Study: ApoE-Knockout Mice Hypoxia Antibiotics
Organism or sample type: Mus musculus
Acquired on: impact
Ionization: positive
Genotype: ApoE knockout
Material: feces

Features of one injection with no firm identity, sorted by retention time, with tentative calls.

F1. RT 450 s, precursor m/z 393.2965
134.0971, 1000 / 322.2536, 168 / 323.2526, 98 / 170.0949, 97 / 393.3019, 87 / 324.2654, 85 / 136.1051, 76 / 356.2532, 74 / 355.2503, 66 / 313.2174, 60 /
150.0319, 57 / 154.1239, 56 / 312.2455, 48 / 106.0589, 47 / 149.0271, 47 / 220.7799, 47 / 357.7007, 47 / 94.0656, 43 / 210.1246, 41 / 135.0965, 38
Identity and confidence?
The ion is C22H42NaO4+. This scan alone may not settle the call. Much of the strong signal is not assigned to this ion.

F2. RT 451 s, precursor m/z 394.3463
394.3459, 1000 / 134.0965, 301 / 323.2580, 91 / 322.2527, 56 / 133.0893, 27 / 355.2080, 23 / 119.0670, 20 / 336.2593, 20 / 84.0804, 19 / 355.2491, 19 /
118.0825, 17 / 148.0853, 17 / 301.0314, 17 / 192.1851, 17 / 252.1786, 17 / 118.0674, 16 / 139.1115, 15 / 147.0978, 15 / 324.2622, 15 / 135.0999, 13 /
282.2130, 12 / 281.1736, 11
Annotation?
Likely DODPA, CC(C)(C)CC(C)(C)c1ccc(Nc2ccc(C(C)(C)CC(C)(C)C)cc2)cc1 or a close isomer (C28H43N, [M+H]+). This scan alone may not settle the call.
Annotated peaks: 84.0804: C5H10N+; 134.0965: C9H12N+; 322.2527: C23H32N+ (loss of C5H12); 394.3459: C28H44N+ (precursor)
Structure candidates for C28H43N [M+H]+, most likely first: DODPA, CC(C)(C)CC(C)(C)c1ccc(Nc2ccc(C(C)(C)CC(C)(C)C)cc2)cc1 43%; CCCCCC(C)(C)c1ccc(Nc2ccc(C(C)(C)CCCCC)cc2)cc1 12%; CCC(C)(C)C(C)(C)c1ccc(Nc2ccc(C(C)(C)C(C)(C)CC)cc2)cc1 4%; CCCC(C)C(C)(C)c1ccc(Nc2ccc(C(C)(C)C(C)CCC)cc2)cc1 3%; something else 38%

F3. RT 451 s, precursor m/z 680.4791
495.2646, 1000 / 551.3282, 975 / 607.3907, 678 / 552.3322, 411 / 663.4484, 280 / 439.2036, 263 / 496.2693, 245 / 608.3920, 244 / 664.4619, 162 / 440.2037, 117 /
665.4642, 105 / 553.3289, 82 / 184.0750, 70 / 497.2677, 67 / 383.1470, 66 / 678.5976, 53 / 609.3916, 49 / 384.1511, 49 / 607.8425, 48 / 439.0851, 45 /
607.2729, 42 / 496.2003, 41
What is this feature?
Likely Tris(2,4-di-tert-butylphenyl)phosphate, CC(C)(C)c1ccc(OP(=O)(Oc2ccc(C(C)(C)C)cc2C(C)(C)C)Oc2ccc(C(C)(C)C)cc2C(C)(C)C)c(C(C)(C)C)c1 (C42H63O4P, [M+NH4]+). Class: Organic phosphoric acids and derivatives.
Annotated peaks: 184.0750: C12H10NO+; 439.2036: C26H32O4P+; 495.2646: C30H40O4P+ (loss of C12H27N); 551.3282: C34H48O4P+ (loss of C8H19N); 607.3907: C38H56O4P+ (loss of C4H11N); 664.4619: C42H65O4P+•
Structure candidates for C42H63O4P [M+NH4]+, most likely first: Tris(2,4-di-tert-butylphenyl)phosphate, CC(C)(C)c1ccc(OP(=O)(Oc2ccc(C(C)(C)C)cc2C(C)(C)C)Oc2ccc(C(C)(C)C)cc2C(C)(C)C)c(C(C)(C)C)c1 79%; something else 21%

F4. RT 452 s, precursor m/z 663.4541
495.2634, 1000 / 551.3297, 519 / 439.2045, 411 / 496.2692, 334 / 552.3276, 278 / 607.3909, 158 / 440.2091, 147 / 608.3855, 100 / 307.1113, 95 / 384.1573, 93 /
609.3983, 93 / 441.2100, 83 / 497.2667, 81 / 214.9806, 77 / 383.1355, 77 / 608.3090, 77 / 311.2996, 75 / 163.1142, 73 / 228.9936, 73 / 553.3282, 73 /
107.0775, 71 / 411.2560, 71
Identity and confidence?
[M+H]+ of C42H63O4P; best candidate, uncertain: Tris(2,4-di-tert-butylphenyl)phosphate, CC(C)(C)c1ccc(OP(=O)(Oc2ccc(C(C)(C)C)cc2C(C)(C)C)Oc2ccc(C(C)(C)C)cc2C(C)(C)C)c(C(C)(C)C)c1.
Annotated peaks: 307.1113: C23H15O+; 439.2045: C26H32O4P+; 495.2634: C30H40O4P+ (loss of C12H24); 551.3297: C34H48O4P+ (loss of C8H16); 607.3909: C38H56O4P+ (loss of C4H8)
Structure candidates for C42H63O4P [M+H]+, most likely first: Tris(2,4-di-tert-butylphenyl)phosphate, CC(C)(C)c1ccc(OP(=O)(Oc2ccc(C(C)(C)C)cc2C(C)(C)C)Oc2ccc(C(C)(C)C)cc2C(C)(C)C)c(C(C)(C)C)c1 51%; something else 49%

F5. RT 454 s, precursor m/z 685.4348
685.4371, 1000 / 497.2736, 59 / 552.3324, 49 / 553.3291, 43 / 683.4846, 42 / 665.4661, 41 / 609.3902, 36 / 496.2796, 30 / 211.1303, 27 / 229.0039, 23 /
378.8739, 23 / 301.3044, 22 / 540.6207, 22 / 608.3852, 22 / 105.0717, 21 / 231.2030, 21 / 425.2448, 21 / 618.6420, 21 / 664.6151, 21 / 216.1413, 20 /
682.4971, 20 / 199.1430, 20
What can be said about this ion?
Best ion formula, uncertain: C42H63NaO4P+. Another ion of the same compound would help confirm this.

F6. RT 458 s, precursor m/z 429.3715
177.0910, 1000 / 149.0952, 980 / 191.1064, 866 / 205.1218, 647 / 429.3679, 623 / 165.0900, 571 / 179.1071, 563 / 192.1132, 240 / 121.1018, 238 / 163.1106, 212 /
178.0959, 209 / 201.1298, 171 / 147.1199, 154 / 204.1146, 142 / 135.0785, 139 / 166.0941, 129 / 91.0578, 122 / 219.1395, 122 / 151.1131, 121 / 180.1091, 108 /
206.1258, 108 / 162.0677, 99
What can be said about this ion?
Candidate ion formulas, none certain: C29H49O2+ (66% of fragment height). If C29H49O2+: assigned ions: 205.1218 C13H17O2+, 191.1064 C12H15O2+, 179.1071 C11H15O2+, 177.0910 C11H13O2+, 165.0900 C10H13O2+, 163.1106 C11H15O+, 149.0952 C10H13O+, 121.1018 C9H13+.

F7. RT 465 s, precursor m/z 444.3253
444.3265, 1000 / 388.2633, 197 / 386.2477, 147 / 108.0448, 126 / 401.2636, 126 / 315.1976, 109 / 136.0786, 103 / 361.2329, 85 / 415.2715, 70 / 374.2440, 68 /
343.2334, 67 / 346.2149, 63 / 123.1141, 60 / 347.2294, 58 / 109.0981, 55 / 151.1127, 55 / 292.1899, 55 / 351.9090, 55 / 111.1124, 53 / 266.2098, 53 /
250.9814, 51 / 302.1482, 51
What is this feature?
Neutral losses: C4H8 to 388.2633. Small ions: 108.0448 C6H6NO+.

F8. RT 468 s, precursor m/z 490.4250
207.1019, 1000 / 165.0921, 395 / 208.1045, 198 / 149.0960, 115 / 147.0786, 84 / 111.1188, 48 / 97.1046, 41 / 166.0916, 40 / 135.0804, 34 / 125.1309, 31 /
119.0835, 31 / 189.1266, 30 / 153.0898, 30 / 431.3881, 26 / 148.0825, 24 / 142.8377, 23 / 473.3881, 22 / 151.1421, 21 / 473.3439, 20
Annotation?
alpha-TOCHOPHERYL ACETATE, CC(=O)Oc1c(C)c(C)c2c(c1C)CCC(C)(CCCC(C)CCCC(C)CCCC(C)C)O2 or a close isomer (C31H52O3, [M+NH4]+). This scan alone may not settle the call.
Annotated peaks: 149.0960: C10H13O+; 207.1019: C12H15O3+
Structure candidates for C31H52O3 [M+NH4]+, most likely first: alpha-TOCHOPHERYL ACETATE, CC(=O)Oc1c(C)c(C)c2c(c1C)CCC(C)(CCCC(C)CCCC(C)CCCC(C)C)O2 25%; CC(=O)Oc1c(C)c(C)c2c(c1C)CCC(C)(CCCCC(C)CCCC(C)CCC(C)C)O2 10%; CCCCCCCCCCCCCCCCC1(C)CCc2c(C)c(OC(C)=O)c(C)c(C)c2O1 10%; CCC(CCCC(C)CCCC(C)C)CCC1(C)CCc2c(C)c(OC(C)=O)c(C)c(C)c2O1 6%; CCC(C)CCCC(C)CCCC(C)CCC1(C)CCc2c(C)c(OC(C)=O)c(C)c(C)c2O1 5%; something else 44%

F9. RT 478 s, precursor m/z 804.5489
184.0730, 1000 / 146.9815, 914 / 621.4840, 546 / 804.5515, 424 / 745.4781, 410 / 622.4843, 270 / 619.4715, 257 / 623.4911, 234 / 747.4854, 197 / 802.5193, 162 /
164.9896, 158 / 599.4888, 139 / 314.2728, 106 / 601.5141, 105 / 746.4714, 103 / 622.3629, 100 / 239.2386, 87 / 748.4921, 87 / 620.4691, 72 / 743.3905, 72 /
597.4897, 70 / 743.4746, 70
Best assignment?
A weak lead: PC 38:7, C46H78NO8P, [M+H]+.
Annotated peaks: 184.0730: C5H15NO4P+; 597.4897: C39H65O4+; 620.4691: C40H62NO4+ (loss of C6H17O4P); 622.4843: C40H64NO4+ (loss of C6H15O4P); 745.4781: C43H70O8P+ (loss of C3H9N); 746.4714: C42H69NO8P+ (loss of C4H10); 747.4854: C42H70NO8P+•; 748.4921: C42H71NO8P+ (loss of C4H8); 804.5515: C46H79NO8P+ (precursor)

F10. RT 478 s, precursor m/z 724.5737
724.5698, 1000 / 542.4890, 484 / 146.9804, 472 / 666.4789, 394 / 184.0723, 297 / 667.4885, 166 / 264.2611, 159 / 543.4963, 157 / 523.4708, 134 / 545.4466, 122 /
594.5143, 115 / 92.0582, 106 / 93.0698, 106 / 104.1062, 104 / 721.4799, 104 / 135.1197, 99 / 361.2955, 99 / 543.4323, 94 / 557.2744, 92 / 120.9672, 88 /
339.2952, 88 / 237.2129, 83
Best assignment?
Small ions: 104.1062 C5H14NO+, 93.0698 C7H9+.

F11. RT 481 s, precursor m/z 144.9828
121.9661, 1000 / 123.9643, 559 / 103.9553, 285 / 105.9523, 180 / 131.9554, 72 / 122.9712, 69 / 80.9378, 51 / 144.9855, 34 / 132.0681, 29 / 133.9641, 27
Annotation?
Reads as inorganic or metal-containing ion.

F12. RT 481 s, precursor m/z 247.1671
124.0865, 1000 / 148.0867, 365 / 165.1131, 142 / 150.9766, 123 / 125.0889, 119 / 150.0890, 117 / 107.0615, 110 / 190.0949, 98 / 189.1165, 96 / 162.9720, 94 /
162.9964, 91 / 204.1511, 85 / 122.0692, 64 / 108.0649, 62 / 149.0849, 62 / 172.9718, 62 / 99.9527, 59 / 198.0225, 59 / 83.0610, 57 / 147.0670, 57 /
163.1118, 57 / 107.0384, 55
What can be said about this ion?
Best ion formula, uncertain: C12H19N6+. This scan alone may not settle the call.
Annotated peaks: 83.0610: C4H7N2+ (loss of C8H12N4); 124.0865: C6H10N3+ (loss of C6H9N3); 147.0670: C7H7N4+ (loss of C5H12N2); 148.0867: C8H10N3+ (loss of C4H9N3); 165.1131: C8H13N4+ (loss of C4H6N2)
